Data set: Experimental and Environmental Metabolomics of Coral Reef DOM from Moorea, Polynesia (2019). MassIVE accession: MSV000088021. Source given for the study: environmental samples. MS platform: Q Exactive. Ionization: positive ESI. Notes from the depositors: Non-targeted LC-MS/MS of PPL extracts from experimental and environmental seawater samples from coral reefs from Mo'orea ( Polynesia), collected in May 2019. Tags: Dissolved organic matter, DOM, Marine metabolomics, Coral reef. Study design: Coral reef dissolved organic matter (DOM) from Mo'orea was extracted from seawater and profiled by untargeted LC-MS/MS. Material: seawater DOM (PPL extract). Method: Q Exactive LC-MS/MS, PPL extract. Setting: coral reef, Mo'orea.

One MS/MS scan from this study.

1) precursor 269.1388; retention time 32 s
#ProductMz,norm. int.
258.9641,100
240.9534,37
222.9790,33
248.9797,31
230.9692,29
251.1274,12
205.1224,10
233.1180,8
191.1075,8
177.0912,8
Best ion formula, uncertain: C14H21O5+. Much of the strong signal is not assigned to this ion.
